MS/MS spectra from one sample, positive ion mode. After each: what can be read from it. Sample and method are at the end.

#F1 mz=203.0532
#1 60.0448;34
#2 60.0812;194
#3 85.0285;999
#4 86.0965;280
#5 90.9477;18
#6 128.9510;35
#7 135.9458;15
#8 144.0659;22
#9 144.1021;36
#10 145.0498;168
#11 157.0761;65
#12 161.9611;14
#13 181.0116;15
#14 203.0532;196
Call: Low-mass fragments fit 157.0761 C10H9N2+, 85.0285 C4H5O2+. Possible markers: 85.0285 (the acylcarnitine marker). RT 0.4 min.

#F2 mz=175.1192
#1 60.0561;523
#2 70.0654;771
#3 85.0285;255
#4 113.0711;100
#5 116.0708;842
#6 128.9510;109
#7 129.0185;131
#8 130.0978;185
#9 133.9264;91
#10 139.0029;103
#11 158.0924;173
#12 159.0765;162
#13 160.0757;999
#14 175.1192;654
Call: The ion is C6H15N4O2+. Class: Carboxylic acids and derivatives. (p = 1.00). RT 0.4 min.
Assigned peaks: 70.0654 C4H8N+; 85.0285 C4H5O2+ loss of C2H10N4; 113.0711 C5H9N2O+ loss of CH6N2O; 116.0708 C5H10NO2+ loss of CH5N3; 130.0978 C5H12N3O+ loss of CH3NO; 158.0924 C6H12N3O2+ loss of NH3; 175.1192 C6H15N4O2+ precursor

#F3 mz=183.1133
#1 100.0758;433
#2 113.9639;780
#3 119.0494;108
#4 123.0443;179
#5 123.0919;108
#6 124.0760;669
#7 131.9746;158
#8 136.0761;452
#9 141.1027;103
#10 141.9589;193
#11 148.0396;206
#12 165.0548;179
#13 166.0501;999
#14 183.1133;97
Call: The ion is C9H15N2O2+. A better scan would help confirm this. Some main peaks are unassigned, so the spectrum may be mixed. RT 0.4 min.

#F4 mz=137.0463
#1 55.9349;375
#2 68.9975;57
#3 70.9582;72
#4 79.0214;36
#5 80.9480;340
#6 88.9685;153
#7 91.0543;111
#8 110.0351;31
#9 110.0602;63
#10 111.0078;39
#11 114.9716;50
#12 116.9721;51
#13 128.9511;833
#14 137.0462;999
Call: Best ion formula, uncertain: C5H5N4O+. A better scan would help confirm this. Some main peaks are unassigned, so the spectrum may be mixed. RT 0.4 min.

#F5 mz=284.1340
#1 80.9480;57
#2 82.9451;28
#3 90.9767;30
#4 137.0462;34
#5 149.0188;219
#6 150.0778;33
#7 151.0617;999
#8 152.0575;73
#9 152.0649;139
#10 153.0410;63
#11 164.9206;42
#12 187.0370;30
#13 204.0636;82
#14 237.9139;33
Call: Best ion formula, uncertain: C10H22NO8+. Another ion of the same compound would help confirm this. RT 0.4 min.

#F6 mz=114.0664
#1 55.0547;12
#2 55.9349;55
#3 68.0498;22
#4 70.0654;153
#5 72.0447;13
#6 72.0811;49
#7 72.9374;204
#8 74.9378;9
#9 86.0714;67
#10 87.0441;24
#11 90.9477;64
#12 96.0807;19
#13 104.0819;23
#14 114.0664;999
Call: Best ion formula, uncertain: C4H8N3O+. RT 0.4 min.

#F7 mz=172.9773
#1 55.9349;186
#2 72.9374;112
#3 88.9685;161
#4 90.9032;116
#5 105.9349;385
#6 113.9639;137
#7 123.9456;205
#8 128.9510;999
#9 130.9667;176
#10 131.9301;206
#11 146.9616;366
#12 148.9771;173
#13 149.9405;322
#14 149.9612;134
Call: Reads as inorganic or metal-containing ion. (p = 0.80). RT 0.5 min.

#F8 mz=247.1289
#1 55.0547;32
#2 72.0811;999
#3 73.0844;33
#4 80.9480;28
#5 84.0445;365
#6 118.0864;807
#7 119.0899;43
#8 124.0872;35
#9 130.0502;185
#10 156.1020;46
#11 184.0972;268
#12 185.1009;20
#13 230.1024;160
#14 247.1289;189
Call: [M+H]+ of C10H18N2O5, probably gamma-glutamylvaline, CC(C)C(NC(=O)CCC(N)C(=O)O)C(=O)O. Class: Carboxylic acids and derivatives. (p = 0.70). RT 0.5 min.
Assigned peaks: 72.0811 C4H10N+ valine immonium; 84.0445 C4H6NO+; 118.0864 C5H12NO2+ (piece *NC(C(=O)O)C(C)C); 130.0502 C5H8NO3+ (piece *C(=O)CCC(N)C(=O)O); 156.1020 C8H14NO2+ loss of C2H5NO3; 184.0972 C9H14NO3+ loss of CH5NO2; 230.1024 C10H16NO5+ loss of NH3; 247.1289 C10H19N2O5+ precursor
Ranked candidates for C10H18N2O5 [M+H]+: gamma-glutamylvaline, CC(C)C(NC(=O)CCC(N)C(=O)O)C(=O)O 0.70; 2-amino-5-[[(1S)-1-carboxybutyl]amino]-5-oxopentanoic acid, CCCC(NC(=O)CCC(N)C(=O)O)C(=O)O 0.04; not listed 0.26

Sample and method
Source: Homo sapiens
Instrument: Q Exactive
Study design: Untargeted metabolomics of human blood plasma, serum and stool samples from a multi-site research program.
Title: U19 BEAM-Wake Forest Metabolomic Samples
